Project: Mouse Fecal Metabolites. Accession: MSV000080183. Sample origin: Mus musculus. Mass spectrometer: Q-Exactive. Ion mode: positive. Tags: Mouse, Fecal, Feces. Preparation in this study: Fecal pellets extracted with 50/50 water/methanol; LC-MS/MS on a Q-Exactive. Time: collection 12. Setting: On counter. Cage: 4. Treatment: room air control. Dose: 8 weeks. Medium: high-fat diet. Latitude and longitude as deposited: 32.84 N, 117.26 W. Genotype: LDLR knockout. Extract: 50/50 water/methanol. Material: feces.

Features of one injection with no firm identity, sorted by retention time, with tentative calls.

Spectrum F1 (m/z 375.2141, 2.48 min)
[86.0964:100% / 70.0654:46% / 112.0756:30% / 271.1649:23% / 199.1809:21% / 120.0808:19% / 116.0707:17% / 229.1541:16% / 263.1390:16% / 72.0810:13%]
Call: Precursor loses C6H8O6 to 199.1809. Fragments with one fitting formula: 120.0808 C8H10N+, 116.0707 C5H10NO2+, 86.0964 C5H12N+, 72.0810 C4H10N+, 70.0654 C4H8N+.

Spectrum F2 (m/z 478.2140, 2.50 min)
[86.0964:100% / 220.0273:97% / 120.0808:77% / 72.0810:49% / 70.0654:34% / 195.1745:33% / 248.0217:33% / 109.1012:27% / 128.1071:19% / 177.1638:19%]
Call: Fragments with one fitting formula: 120.0808 C8H10N+, 109.1012 C8H13+, 86.0964 C5H12N+, 72.0810 C4H10N+, 70.0654 C4H8N+.

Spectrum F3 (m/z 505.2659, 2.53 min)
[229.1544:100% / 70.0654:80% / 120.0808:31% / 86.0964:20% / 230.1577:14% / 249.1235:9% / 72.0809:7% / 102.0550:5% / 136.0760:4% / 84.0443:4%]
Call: Likely formula C25H36N4O7 ([M+H]+, ion C25H37N4O7+). Estimated probability 0.81.
Peak formulas, by exact mass: 70.0654 = C4H8N+; 72.0809 = C4H10N+; 86.0964 = C5H12N+; 102.0550 = C4H8NO2+; 120.0808 = C8H10N+; 229.1544 = C11H21N2O3+; 249.1235 = C13H17N2O3+

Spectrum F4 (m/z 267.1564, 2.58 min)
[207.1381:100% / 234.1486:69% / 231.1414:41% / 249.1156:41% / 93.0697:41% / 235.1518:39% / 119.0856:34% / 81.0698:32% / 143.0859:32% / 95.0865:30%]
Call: Fragments with one fitting formula: 95.0865 C7H11+, 81.0698 C6H9+.

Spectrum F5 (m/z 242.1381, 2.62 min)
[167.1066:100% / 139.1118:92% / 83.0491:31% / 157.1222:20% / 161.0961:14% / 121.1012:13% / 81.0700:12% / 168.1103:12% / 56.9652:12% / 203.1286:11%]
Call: [M+H-H2O]+ of C12H21NO5; a weak lead is 10-(carboxymethylamino)-10-oxodecanoic acid, O=C(O)CCCCCCCCC(=O)NCC(=O)O or something close to it. Class: Carboxylic acids and derivatives. Estimated probability 0.51.
Candidates for C12H21NO5 [M+H-H2O]+, with the chance of each: 0.39 10-(carboxymethylamino)-10-oxodecanoic acid, O=C(O)CCCCCCCCC(=O)NCC(=O)O; 0.61 none of these
Peak formulas, by exact mass: 81.0700 = C6H9+; 83.0491 = C5H7O+; 121.1012 = C9H13+; 139.1118 = C9H15O+; 157.1222 = C9H17O2+; 161.0961 = C11H13O+; 167.1066 = C10H15O2+; 203.1286 = C10H19O4+

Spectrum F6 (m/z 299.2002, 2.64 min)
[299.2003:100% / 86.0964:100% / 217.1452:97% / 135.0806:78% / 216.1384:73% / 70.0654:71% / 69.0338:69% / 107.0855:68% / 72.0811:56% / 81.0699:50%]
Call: Fragments with one fitting formula: 107.0855 C8H11+, 86.0964 C5H12N+, 81.0699 C6H9+, 72.0811 C4H10N+, 70.0654 C4H8N+, 69.0338 C4H5O+.

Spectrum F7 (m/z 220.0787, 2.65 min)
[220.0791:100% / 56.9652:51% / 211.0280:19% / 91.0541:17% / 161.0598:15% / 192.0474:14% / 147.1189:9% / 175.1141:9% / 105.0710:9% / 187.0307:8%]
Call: Precursor loses C2H4 to 192.0474. Fragments with one fitting formula: 91.0541 C7H7+.

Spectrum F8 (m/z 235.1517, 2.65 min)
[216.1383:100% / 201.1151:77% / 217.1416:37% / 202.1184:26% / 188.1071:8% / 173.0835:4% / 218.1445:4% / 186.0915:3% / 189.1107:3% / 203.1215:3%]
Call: Composition C14H20NO2+; not identified further. Class: Indoles and derivatives. The selected precursor is its M+1 isotope peak. Estimated probability 0.98.

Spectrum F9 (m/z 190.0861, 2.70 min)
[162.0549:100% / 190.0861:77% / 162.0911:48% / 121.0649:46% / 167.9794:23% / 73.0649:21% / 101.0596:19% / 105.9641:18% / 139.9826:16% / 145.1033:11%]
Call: Ion formula probably C11H12NO2+. Estimated probability 0.70.
Peak formulas, by exact mass: 101.0596 = C5H9O2+; 121.0649 = C8H9O+; 162.0549 = C9H8NO2+; 162.0911 = C10H12NO+; 190.0861 = precursor

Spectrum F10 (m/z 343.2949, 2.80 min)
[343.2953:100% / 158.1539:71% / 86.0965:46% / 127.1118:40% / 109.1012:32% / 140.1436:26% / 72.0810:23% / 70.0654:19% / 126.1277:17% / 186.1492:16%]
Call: Ion formula probably C19H39N2O3+. Estimated probability 0.50.
Peak formulas, by exact mass: 70.0654 = C4H8N+; 72.0810 = C4H10N+; 86.0965 = C5H12N+; 109.1012 = C8H13+; 126.1277 = C8H16N+; 127.1118 = C8H15O+; 140.1436 = C9H18N+; 158.1539 = C9H20NO+; 186.1492 = C10H20NO2+; 343.2953 = precursor

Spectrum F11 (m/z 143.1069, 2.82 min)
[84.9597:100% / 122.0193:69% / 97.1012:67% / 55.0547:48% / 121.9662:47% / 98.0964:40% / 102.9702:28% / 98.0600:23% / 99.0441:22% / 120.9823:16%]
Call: Composition C8H15O2+; not identified further. A better scan would help confirm this. Some main peaks are unassigned, so the spectrum may be mixed.

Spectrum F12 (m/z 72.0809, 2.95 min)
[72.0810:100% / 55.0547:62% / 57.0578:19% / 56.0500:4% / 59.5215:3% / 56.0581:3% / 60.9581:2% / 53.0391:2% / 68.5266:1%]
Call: Ion formula probably C4H10N+. Estimated probability 0.87.
Peak formulas, by exact mass: 55.0547 = C4H7+; 56.0500 = C3H6N+; 72.0810 = precursor

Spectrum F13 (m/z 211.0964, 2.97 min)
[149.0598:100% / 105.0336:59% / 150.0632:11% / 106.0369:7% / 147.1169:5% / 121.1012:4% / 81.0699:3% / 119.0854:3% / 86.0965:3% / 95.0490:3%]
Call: [M+H]+ of C11H14O4, probably 2-(2-Hydroxyethoxy)ethyl benzoate, O=C(OCCOCCO)c1ccccc1. Class: Benzene and substituted derivatives. Estimated probability 0.74.
Candidates for C11H14O4 [M+H]+, with the chance of each: 0.74 2-(2-Hydroxyethoxy)ethyl benzoate, O=C(OCCOCCO)c1ccccc1; 0.26 none of these
Peak formulas, by exact mass: 105.0336 = C7H5O+ benzoyl; 149.0598 = C9H9O2+

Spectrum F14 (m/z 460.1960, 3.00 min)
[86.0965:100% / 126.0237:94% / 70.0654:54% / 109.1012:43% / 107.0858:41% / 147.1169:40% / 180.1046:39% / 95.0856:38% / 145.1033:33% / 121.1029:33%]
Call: Fragments with one fitting formula: 147.1169 C11H15+, 109.1012 C8H13+, 107.0858 C8H11+, 95.0856 C7H11+, 86.0965 C5H12N+, 70.0654 C4H8N+.

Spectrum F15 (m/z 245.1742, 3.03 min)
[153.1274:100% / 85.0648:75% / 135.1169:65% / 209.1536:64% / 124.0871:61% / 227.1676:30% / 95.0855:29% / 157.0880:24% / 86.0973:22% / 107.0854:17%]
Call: Precursor loses 2 H2O to 209.1536. Fragments with one fitting formula: 95.0855 C7H11+, 86.0973 C5H12N+.

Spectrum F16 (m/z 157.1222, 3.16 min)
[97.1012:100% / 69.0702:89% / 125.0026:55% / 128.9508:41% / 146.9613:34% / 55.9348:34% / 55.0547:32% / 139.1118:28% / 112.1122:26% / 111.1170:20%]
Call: Precursor loses H2O to 139.1118, CH2O2 to 111.1170, C2H4O2 to 97.1012. Fragments with one fitting formula: 112.1122 C7H14N+, 111.1170 C8H15+, 97.1012 C7H13+, 69.0702 C5H9+, 55.0547 C4H7+.

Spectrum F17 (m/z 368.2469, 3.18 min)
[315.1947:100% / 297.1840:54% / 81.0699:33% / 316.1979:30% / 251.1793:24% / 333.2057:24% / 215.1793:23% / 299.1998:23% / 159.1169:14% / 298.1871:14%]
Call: Fragments with one fitting formula: 159.1169 C12H15+, 81.0699 C6H9+.

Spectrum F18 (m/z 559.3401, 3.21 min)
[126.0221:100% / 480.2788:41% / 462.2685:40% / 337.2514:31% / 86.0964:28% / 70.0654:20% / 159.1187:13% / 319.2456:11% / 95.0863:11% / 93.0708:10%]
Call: Ion formula probably C28H51N2O7S+. Estimated probability 0.59.
Candidates for C28H47NO7S [M+NH4]+, with the chance of each: 0.11 CC(CCC(=O)NCCS(=O)(=O)O)C1CCC2C3C(=O)CC4CC(OCCO)CCC4(C)C3CCC12C (in silico); 0.89 none of these
Peak formulas, by exact mass: 70.0654 = C4H8N+; 86.0964 = C5H12N+; 93.0708 = C7H9+; 95.0863 = C7H11+; 126.0221 = C2H8NO3S+; 319.2456 = C21H35S+; 337.2514 = C16H37N2O3S+; 462.2685 = C26H40NO4S+; 480.2788 = C26H42NO5S+

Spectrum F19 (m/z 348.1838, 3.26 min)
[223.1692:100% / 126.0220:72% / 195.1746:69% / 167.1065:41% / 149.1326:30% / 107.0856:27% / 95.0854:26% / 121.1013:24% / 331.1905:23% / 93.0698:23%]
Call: Ion formula probably C16H30NO5S+. Estimated probability 0.50.
Peak formulas, by exact mass: 93.0698 = C7H9+; 95.0854 = C7H11+; 107.0856 = C8H11+; 121.1013 = C9H13+; 126.0220 = C2H8NO3S+; 149.1326 = C11H17+; 167.1065 = C10H15O2+; 195.1746 = C13H23O+; 223.1692 = C14H23O2+

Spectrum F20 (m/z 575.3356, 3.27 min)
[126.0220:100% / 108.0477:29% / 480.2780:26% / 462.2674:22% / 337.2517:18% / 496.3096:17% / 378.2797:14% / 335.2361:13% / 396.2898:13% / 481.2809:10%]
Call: Composition C34H48NaO6+; not identified further. This ion alone may not settle the call. Some main peaks are unassigned, so the spectrum may be mixed.

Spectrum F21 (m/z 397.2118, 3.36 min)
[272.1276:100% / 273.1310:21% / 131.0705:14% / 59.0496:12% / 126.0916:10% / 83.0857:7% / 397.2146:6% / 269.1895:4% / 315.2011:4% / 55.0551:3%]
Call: Fragments with one fitting formula: 83.0857 C6H11+, 59.0496 C3H7O+.

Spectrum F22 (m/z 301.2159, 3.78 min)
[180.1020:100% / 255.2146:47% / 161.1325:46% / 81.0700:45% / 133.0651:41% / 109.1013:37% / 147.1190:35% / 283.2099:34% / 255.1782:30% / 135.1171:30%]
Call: Fragments with one fitting formula: 161.1325 C12H17+, 135.1171 C10H15+, 109.1013 C8H13+, 81.0700 C6H9+.

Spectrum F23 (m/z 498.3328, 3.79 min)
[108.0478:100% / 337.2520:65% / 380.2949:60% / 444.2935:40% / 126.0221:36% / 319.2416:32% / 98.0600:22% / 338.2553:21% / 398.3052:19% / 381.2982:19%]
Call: No confident match or formula.

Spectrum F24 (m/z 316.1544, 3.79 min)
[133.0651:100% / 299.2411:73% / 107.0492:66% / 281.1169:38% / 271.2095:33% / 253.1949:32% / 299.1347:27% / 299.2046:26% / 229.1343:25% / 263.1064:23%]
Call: [M+NH4]+ of C18H18O4; best candidate, uncertain: Enterolactone, O=C1OCC(Cc2cccc(O)c2)C1Cc1cccc(O)c1. Estimated probability 0.57.
Candidates for C18H18O4 [M+NH4]+, with the chance of each: 0.57 Enterolactone, O=C1OCC(Cc2cccc(O)c2)C1Cc1cccc(O)c1; 0.09 4,4-bis[(3-hydroxyphenyl)methyl]oxolan-2-one, O=C1CC(Cc2cccc(O)c2)(Cc2cccc(O)c2)CO1; 0.34 none of these
Peak formulas, by exact mass: 107.0492 = C7H7O+; 133.0651 = C9H9O+; 263.1064 = C18H15O2+; 281.1169 = C18H17O3+

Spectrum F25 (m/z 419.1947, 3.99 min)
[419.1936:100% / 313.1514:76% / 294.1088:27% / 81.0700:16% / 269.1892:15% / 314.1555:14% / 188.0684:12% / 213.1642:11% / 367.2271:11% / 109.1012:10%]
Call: Ion formula probably C23H28N2NaO4+. Estimated probability 0.57.
Peak formulas, by exact mass: 81.0700 = C6H9+; 109.1012 = C8H13+; 188.0684 = C9H11NNaO2+; 213.1642 = C16H21+; 294.1088 = C16H17NNaO3+; 313.1514 = C16H22N2NaO3+; 419.1936 = precursor

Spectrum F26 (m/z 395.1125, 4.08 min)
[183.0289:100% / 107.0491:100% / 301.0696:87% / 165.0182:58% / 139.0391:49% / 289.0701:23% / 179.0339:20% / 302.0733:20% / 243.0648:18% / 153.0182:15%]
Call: Likely formula C22H18O7 ([M+H]+, ion C22H19O7+). Estimated probability 0.98.
Candidates for C22H18O7 [M+H]+, with the chance of each: 0.11 O=C1c2c(O)cc(O)c(Cc3ccccc3O)c2OC(c2ccc(O)cc2)C1O (in silico); 0.04 Gericudranin E, O=C1c2c(cc(O)c(Cc3ccc(O)cc3)c2O)OC(c2ccc(O)cc2)C1O; 0.03 O=C1c2c(cc(O)c(Cc3ccccc3O)c2O)OC(c2ccc(O)cc2)C1O (in silico); 0.82 none of these
Peak formulas, by exact mass: 107.0491 = C7H7O+; 139.0391 = C7H7O3+; 153.0182 = C7H5O4+; 165.0182 = C8H5O4+; 179.0339 = C9H7O4+; 183.0289 = C8H7O5+; 243.0648 = C14H11O4+; 289.0701 = C15H13O6+; 301.0696 = C16H13O6+

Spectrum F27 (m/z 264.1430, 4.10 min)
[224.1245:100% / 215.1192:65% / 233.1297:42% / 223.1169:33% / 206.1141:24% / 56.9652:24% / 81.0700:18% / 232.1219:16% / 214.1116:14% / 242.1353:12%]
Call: Fragments with one fitting formula: 81.0700 C6H9+.

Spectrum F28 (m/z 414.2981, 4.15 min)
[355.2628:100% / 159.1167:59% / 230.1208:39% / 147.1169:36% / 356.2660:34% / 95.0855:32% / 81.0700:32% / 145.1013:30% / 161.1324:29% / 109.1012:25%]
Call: [M+H-2H2O]+ of C26H43NO5; a weak lead is Glycoursodeoxycholic acid, CC(CCC(=O)NCC(=O)O)C1CCC2C3C(O)CC4CC(O)CCC4(C)C3CCC12C or something close to it. Class: Steroids and steroid derivatives. Estimated probability 0.69.
Candidates, with the chance of each: 0.20 Glycoursodeoxycholic acid, CC(CCC(=O)NCC(=O)O)C1CCC2C3C(O)CC4CC(O)CCC4(C)C3CCC12C as [M+H-2H2O]+; 0.08 Glycohyodeoxycholic acid, CC(CCC(=O)NCC(=O)O)C1CCC2C3CC(O)C4CC(O)CCC4(C)C3CCC12C as [M+H-2H2O]+; 0.07 CC(CCC(=O)O)C1CCC2C3C(O)CC4CC(OC(=O)CN)CCC4(C)C3CCC12C as [M+H-2H2O]+; 0.04 CC(CCC(=O)NCC(=O)O)C1CCC2C3CC=C4CC(O)CCC4(C)C3CCC12C as [M+H-H2O]+; 0.61 none of these
Peak formulas, by exact mass: 81.0700 = C6H9+; 95.0855 = C7H11+; 109.1012 = C8H13+; 145.1013 = C11H13+; 147.1169 = C11H15+; 159.1167 = C12H15+; 161.1324 = C12H17+; 355.2628 = C24H35O2+

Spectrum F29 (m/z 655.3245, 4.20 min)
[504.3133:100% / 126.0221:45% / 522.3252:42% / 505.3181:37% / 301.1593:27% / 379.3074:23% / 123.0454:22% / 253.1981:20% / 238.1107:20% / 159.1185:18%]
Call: Not annotated.

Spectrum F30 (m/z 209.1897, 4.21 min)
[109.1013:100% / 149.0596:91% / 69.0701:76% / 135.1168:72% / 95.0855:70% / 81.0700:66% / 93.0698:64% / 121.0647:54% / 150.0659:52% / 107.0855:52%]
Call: Fragments with one fitting formula: 135.1168 C10H15+, 109.1013 C8H13+, 107.0855 C8H11+, 95.0855 C7H11+, 93.0698 C7H9+, 81.0700 C6H9+, 69.0701 C5H9+.

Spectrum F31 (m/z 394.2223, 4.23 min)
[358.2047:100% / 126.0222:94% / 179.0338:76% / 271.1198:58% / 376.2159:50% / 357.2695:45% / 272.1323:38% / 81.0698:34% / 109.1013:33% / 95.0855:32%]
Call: Ion formula probably C21H32NO6+. This spectrum alone may not be enough to confirm it.

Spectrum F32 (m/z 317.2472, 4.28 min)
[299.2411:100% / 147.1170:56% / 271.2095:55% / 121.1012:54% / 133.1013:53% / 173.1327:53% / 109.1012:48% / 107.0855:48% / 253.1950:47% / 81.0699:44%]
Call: [M+H]+ of C21H32O2; best candidate, uncertain: pregnenolone, CC(=O)C1CCC2C3CC=C4CC(O)CCC4(C)C3CCC12C. Class: Steroids and steroid derivatives. Estimated probability 0.55.
Candidates for C21H32O2 [M+H]+, with the chance of each: 0.55 pregnenolone, CC(=O)C1CCC2C3CC=C4CC(O)CCC4(C)C3CCC12C; 0.11 CC12CCC(=O)CC1CCC1C2CCC2(C)C1CCC21CCO1; 0.05 CC(=O)C1CCC2C3CC=C4CCCCC4(C)C3C(O)CC12C; 0.04 CC(=O)C1CCC2C3CC(=O)C4CCCCC4(C)C3CCC12C; 0.25 none of these
Peak formulas, by exact mass: 81.0699 = C6H9+; 107.0855 = C8H11+; 109.1012 = C8H13+; 121.1012 = C9H13+; 133.1013 = C10H13+; 147.1170 = C11H15+; 173.1327 = C13H17+; 253.1950 = C19H25+

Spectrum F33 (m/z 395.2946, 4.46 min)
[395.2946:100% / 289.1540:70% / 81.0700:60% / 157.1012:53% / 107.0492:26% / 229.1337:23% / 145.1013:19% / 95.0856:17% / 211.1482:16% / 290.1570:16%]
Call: Composition C27H39O2+; not identified further. Estimated probability 1.00.
Peak formulas, by exact mass: 81.0700 = C6H9+; 95.0856 = C7H11+; 107.0492 = C7H7O+; 145.1013 = C11H13+; 157.1012 = C12H13+; 211.1482 = C16H19+; 395.2946 = precursor

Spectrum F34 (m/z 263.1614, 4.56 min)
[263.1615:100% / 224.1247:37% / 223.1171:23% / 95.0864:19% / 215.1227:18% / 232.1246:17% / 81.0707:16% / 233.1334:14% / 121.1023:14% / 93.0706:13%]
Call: Composition C14H24NaO3+; not identified further. This ion alone may not settle the call.
